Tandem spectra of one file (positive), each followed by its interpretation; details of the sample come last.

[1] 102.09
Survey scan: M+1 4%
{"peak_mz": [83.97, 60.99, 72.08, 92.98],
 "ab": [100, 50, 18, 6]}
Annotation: Ion formula probably C5H12NO+. A better scan would help confirm this. Observed at 1752 s. Collision energy 35.

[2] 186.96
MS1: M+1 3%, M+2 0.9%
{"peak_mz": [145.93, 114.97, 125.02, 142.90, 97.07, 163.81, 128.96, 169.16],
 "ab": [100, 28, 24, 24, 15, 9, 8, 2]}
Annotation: Reads as inorganic or metal-containing ion. Observed at 1752 s. Collision energy 35.

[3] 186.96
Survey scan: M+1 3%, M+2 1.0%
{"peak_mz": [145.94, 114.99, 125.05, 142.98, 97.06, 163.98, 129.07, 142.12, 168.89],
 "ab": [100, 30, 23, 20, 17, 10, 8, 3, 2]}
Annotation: Reads as inorganic or metal-containing ion. A better scan would help confirm this. Observed at 1755 s. Collision energy 35.

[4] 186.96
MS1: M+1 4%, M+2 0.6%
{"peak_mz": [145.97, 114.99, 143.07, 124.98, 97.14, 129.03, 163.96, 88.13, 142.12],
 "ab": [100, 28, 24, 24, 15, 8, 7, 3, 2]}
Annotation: Reads as inorganic or metal-containing ion. A better scan would help confirm this. Observed at 1757 s. Collision energy 35.

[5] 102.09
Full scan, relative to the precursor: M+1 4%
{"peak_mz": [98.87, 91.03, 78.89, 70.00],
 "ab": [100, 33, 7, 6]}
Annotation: Ion formula probably C5H12NO+. Observed at 1759 s. Collision energy 35.

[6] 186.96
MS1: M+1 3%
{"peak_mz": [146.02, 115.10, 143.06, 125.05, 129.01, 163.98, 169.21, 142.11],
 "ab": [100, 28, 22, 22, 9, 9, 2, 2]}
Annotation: Reads as inorganic or metal-containing ion. A better scan would help confirm this. Observed at 1759 s. Collision energy 35.

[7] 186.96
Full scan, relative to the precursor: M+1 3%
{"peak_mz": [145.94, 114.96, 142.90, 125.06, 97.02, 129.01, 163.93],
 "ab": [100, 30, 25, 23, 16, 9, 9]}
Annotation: Reads as inorganic or metal-containing ion. A better scan would help confirm this. Observed at 1761 s. Collision energy 35.

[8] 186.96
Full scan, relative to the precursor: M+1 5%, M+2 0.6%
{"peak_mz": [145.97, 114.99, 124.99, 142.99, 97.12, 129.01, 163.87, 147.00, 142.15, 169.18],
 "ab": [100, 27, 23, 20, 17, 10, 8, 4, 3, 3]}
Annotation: Reads as inorganic or metal-containing ion. A better scan would help confirm this. Observed at 1764 s. Collision energy 35.

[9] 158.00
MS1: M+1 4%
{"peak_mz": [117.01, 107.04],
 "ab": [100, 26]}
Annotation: Reads as inorganic or metal-containing ion. A better scan would help confirm this. Observed at 1768 s. Collision energy 35.

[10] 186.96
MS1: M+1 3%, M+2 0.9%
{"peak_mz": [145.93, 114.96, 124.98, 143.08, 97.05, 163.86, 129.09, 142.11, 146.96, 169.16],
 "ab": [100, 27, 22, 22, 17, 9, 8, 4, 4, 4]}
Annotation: Reads as inorganic or metal-containing ion. A better scan would help confirm this. Observed at 1769 s. Collision energy 35.

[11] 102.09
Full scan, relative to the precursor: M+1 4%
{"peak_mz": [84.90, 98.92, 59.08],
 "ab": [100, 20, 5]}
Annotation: Ion formula probably C5H12NO+. A better scan would help confirm this. Observed at 1769 s. Collision energy 35.

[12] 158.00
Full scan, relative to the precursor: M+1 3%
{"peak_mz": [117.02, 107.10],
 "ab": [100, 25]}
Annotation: Reads as inorganic or metal-containing ion. A better scan would help confirm this. Observed at 1770 s. Collision energy 35.

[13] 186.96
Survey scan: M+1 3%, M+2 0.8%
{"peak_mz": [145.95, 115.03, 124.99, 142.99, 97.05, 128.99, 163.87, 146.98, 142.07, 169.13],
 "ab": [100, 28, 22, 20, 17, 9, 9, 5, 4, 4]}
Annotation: Reads as inorganic or metal-containing ion. A better scan would help confirm this. Observed at 1771 s. Collision energy 35.

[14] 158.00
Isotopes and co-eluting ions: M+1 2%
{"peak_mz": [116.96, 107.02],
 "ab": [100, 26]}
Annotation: Reads as inorganic or metal-containing ion. Observed at 1772 s. Collision energy 35.

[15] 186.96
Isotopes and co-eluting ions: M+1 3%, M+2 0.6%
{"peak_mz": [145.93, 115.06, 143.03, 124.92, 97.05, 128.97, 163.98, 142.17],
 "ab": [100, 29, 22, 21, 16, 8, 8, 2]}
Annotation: Reads as inorganic or metal-containing ion. A better scan would help confirm this. Observed at 1774 s. Collision energy 35.

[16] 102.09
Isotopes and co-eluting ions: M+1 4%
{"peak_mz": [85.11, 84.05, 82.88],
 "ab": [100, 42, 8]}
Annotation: Ion formula probably C5H12NO+. A better scan would help confirm this. Observed at 1775 s. Collision energy 35.

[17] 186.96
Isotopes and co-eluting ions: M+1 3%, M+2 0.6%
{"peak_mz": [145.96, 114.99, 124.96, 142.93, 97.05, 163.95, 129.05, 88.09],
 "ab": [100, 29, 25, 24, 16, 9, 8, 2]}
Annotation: Reads as inorganic or metal-containing ion. A better scan would help confirm this. Observed at 1777 s. Collision energy 35.

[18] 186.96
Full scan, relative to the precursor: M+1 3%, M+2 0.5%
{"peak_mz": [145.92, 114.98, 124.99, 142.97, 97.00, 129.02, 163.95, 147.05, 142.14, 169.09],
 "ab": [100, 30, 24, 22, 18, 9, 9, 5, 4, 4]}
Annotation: Reads as inorganic or metal-containing ion. A better scan would help confirm this. Observed at 1779 s. Collision energy 35.

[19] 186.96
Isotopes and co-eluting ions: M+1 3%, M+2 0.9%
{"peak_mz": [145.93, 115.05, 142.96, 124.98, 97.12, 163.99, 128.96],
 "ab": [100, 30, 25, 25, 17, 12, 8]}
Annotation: Reads as inorganic or metal-containing ion. A better scan would help confirm this. Observed at 1782 s. Collision energy 35.

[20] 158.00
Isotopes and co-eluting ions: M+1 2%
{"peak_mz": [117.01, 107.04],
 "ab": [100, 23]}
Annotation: Reads as inorganic or metal-containing ion. A better scan would help confirm this. Observed at 1783 s. Collision energy 35.

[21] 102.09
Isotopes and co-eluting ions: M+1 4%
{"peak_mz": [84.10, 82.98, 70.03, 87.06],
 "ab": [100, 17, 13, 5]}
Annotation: Ion formula probably C5H12NO+. A better scan would help confirm this. Observed at 1784 s. Collision energy 35.

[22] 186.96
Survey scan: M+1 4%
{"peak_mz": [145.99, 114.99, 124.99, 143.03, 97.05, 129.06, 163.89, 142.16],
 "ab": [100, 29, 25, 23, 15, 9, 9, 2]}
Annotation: Reads as inorganic or metal-containing ion. A better scan would help confirm this. Observed at 1784 s. Collision energy 35.

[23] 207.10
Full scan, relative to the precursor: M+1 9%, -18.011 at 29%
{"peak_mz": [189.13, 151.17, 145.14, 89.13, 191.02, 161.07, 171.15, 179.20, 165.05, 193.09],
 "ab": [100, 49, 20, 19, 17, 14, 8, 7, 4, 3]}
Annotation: Ion formula probably C12H15O3+. Another ion of the same compound would help confirm this. Observed at 1785 s. Collision energy 35.

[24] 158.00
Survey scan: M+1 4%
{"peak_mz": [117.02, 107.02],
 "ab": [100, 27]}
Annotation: Reads as inorganic or metal-containing ion. A better scan would help confirm this. Observed at 1786 s. Collision energy 35.

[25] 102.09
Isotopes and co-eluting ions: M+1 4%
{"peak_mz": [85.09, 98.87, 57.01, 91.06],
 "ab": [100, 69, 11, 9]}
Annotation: Ion formula probably C5H12NO+. A better scan would help confirm this. Observed at 1786 s. Collision energy 35.

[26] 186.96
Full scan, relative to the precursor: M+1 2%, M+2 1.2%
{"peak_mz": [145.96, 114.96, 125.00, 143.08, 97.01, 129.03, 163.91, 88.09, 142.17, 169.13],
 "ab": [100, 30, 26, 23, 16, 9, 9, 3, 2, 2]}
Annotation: Reads as inorganic or metal-containing ion. A better scan would help confirm this. Observed at 1787 s. Collision energy 35.

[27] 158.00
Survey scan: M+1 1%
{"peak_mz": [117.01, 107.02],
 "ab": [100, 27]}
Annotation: Reads as inorganic or metal-containing ion. A better scan would help confirm this. Observed at 1787 s. Collision energy 35.

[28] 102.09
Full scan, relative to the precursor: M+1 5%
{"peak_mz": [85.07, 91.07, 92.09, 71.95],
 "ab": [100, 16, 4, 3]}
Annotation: Ion formula probably C5H12NO+. A better scan would help confirm this. Observed at 1789 s. Collision energy 35.

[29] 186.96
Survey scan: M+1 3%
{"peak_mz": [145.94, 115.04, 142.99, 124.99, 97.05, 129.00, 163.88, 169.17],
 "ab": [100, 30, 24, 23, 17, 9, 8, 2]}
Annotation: Reads as inorganic or metal-containing ion. A better scan would help confirm this. Observed at 1789 s. Collision energy 35.

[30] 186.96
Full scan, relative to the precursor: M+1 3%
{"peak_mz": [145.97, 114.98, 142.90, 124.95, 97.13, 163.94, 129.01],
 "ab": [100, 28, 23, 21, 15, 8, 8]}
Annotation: Reads as inorganic or metal-containing ion. Observed at 1792 s. Collision energy 35.

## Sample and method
Listed for the study as a whole: Physcomitrium patens, blank sample
Instrument: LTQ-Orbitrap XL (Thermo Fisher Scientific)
Sample metadata: strain: Gransden; organism: Physcomitrium patens; treatment: 18O treatment; tissue: gametophore
Dataset: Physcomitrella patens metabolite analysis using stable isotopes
